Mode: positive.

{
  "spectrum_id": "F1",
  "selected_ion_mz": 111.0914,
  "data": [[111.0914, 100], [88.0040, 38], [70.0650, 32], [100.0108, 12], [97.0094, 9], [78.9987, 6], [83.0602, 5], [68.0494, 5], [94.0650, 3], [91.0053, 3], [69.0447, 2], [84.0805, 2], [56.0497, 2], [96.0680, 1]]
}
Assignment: Losses from the precursor: C2H4 to 83.0602. Main product ions: 94.0650 C6H8N+, 84.0805 C5H10N+, 83.0602 C4H7N2+, 70.0650 C4H8N+, 69.0447 C3H5N2+, 68.0494 C4H6N+. The ion is C6H11N2+. Retention 275 s.

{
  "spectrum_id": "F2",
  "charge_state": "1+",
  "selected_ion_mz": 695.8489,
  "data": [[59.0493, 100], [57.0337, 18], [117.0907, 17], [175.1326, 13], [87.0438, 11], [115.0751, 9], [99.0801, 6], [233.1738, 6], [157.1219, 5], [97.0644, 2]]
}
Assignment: By mass alone: 117.0907 C6H13O2+, 115.0751 C6H11O2+, 87.0438 C4H7O2+, 59.0493 C3H7O+, 57.0337 C3H5O+. Retention 282 s.

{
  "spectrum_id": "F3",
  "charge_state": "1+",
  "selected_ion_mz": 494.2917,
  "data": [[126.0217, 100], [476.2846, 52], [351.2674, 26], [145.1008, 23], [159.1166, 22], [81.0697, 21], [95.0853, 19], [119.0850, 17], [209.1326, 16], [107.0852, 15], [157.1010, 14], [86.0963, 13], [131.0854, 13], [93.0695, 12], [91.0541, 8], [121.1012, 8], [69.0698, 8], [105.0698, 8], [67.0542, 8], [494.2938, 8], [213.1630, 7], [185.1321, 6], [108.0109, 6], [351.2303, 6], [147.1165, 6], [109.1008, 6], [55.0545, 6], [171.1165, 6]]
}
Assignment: Likely formula C27H47NO7S ([M+H-2H2O]+, ion C27H44NO5S+). Class: Steroids and steroid derivatives. Retention 349 s.
Chance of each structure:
  15% CC(CCCC(=O)NCCS(=O)(=O)O)C1CCC2C3C(O)CC4CC(O)CCC4(C)C3CC(O)C12C as [M+H-2H2O]+ (in silico)
  13% CC(C1CC1C(=O)NCCS(=O)(=O)O)C1CCC2C3C(O)CC4CC(O)CCC4(C)C3CCC12C as [M+H-H2O]+
  72% not listed

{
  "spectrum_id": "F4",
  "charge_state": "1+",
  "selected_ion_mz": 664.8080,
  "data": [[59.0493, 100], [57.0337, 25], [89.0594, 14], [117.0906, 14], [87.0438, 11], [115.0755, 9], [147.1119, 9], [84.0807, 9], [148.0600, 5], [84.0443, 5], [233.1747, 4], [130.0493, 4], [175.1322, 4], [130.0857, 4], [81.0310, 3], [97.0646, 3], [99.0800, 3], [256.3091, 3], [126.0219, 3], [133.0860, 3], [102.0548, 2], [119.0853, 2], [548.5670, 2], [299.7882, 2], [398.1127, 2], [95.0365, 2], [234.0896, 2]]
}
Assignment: By mass alone: 117.0906 C6H13O2+, 89.0594 C4H9O2+, 87.0438 C4H7O2+, 59.0493 C3H7O+, 57.0337 C3H5O+. Retention 244 s.

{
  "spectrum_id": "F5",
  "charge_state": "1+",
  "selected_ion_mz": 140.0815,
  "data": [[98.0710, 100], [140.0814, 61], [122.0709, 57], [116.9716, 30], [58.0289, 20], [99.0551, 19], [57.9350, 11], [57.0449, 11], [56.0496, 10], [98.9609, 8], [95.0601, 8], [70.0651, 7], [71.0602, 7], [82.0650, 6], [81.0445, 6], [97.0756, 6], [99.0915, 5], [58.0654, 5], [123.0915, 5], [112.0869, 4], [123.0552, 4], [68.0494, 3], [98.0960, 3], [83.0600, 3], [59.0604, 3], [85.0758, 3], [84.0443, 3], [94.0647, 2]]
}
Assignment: Losses from the precursor: H2O to 122.0709, C2H2O to 98.0710. Likely formula C6H9N3O ([M+H]+, ion C6H10N3O+). Retention 295 s.

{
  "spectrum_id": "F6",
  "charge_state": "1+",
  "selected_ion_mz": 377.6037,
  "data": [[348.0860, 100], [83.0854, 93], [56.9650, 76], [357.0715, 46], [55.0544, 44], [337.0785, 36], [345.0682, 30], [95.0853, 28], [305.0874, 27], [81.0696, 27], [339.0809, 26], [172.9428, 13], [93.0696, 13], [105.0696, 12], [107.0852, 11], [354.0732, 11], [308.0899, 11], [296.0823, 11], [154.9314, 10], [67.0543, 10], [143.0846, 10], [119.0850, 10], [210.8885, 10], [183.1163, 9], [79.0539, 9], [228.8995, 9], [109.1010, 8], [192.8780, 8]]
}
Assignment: By mass alone: 95.0853 C7H11+, 93.0696 C7H9+, 83.0854 C6H11+, 81.0696 C6H9+, 55.0544 C4H7+. Retention 368 s.

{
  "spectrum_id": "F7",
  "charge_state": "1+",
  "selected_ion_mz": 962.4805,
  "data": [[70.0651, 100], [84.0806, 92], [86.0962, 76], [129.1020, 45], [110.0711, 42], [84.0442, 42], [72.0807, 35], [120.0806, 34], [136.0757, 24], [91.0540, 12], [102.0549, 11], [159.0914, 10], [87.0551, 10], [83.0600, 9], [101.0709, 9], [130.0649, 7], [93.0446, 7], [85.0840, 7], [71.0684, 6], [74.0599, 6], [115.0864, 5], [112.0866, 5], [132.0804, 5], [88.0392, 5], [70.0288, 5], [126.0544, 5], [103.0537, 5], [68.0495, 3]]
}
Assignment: By mass alone: 129.1020 C6H13N2O+, 110.0711 C5H8N3+, 86.0962 C5H12N+, 84.0806 C5H10N+, 70.0651 C4H8N+. Commonly read as 110.0711 (histidine immonium), 86.0962 (leucine or isoleucine immonium), 84.0806 (lysine or pipecolate immonium), though other structures fit. Retention 360 s.

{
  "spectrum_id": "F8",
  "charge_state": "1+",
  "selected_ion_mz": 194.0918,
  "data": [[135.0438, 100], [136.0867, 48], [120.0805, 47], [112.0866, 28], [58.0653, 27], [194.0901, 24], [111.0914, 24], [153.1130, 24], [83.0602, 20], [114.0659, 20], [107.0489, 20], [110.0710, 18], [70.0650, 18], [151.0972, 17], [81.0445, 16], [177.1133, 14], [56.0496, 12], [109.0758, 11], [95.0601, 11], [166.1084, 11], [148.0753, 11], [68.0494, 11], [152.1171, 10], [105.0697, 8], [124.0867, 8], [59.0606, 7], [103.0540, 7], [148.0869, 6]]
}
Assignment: Ion formula probably C9H12N3O2+. Retention 329 s.

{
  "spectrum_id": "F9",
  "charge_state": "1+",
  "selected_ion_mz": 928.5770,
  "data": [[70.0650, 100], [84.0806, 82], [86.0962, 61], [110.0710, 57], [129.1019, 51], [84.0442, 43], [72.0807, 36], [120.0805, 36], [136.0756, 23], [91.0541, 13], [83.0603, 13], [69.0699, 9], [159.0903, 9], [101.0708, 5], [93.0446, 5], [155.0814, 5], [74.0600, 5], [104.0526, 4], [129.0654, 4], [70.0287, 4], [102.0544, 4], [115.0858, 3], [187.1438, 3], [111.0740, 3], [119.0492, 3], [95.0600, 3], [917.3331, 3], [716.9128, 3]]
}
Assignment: By mass alone: 129.1019 C6H13N2O+, 110.0710 C5H8N3+, 86.0962 C5H12N+, 84.0806 C5H10N+, 70.0650 C4H8N+. Commonly read as 110.0710 (histidine immonium), 86.0962 (leucine or isoleucine immonium), 84.0806 (lysine or pipecolate immonium), though other structures fit. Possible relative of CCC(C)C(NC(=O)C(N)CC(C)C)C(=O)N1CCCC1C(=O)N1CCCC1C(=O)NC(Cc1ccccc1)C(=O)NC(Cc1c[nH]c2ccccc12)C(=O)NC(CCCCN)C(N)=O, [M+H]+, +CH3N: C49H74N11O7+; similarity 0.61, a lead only. Retention 371 s.

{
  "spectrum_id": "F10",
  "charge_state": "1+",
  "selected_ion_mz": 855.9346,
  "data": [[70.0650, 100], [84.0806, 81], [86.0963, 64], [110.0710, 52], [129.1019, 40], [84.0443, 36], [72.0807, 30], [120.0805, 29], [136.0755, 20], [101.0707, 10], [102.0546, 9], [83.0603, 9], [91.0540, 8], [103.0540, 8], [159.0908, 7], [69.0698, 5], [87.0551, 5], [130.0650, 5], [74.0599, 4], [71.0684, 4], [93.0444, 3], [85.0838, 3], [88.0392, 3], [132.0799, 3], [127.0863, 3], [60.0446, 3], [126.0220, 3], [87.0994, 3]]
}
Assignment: By mass alone: 129.1019 C6H13N2O+, 110.0710 C5H8N3+, 86.0963 C5H12N+, 84.0806 C5H10N+, 70.0650 C4H8N+. Commonly read as 110.0710 (histidine immonium), 86.0963 (leucine or isoleucine immonium), 84.0806 (lysine or pipecolate immonium), though other structures fit. Retention 364 s.

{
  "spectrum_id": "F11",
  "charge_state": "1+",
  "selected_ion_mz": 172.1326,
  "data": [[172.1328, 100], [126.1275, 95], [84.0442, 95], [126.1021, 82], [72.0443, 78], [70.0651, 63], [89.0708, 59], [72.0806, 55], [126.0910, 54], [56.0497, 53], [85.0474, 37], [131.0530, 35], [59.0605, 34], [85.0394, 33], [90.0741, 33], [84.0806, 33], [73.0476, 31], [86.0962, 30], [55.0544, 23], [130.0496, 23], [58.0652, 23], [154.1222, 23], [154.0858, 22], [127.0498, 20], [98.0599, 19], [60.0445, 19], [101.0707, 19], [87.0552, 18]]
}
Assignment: Losses from the precursor: H2O to 154.1222, CH2O2 to 126.1275, C2H6O to 126.0910. Fragments: 126.1275 C8H16N+, 126.0910 C7H12NO+, 84.0442 C4H6NO+, 72.0806 C4H10N+, 72.0443 C3H6NO+, 70.0651 C4H8N+. Likely formula C9H17NO2 ([M+H]+, ion C9H18NO2+). Retention 282 s.

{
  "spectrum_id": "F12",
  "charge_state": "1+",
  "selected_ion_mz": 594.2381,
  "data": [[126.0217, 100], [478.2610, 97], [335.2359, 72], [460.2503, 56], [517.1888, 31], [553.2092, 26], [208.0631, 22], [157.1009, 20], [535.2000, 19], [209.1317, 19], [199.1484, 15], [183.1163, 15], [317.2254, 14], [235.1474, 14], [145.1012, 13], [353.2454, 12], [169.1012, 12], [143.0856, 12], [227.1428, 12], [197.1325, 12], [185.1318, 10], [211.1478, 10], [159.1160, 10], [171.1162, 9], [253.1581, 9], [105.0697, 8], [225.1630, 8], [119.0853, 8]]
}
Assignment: Fragments: 535.2000 C24H39O9S2+, 335.2359 C24H31O+, 209.1317 C16H17+, 208.0631 C7H14NO4S+, 157.1009 C12H13+, 126.0217 C2H8NO3S+. Likely formula C26H43NO10S2 ([M+H]+, ion C26H44NO10S2+). Class: Steroids and steroid derivatives. Retention 362 s.
Chance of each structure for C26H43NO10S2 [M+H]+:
  14% CC(CCC(=O)NCCS(=O)(=O)O)C1CCC2C3C(=O)CC4CC(OS(=O)(=O)O)CCC4(C)C3CC(O)C12C (in silico)
  86% not listed

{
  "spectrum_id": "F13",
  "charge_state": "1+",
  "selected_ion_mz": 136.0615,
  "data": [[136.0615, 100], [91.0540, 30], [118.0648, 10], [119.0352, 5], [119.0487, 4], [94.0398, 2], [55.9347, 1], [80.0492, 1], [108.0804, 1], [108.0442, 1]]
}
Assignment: Losses from the precursor: NH3 to 119.0352. The ion is C5H6N5+. Retention 432 s.

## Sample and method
Organism: Mus musculus
Instrument: Q Exactive
Method: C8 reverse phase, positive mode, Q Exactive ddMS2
Material: small intestine contents
Time: 12 days post infection
Treatment: Trypanosoma cruzi infection
Project: Mice GIMap Small-Intestine Positive
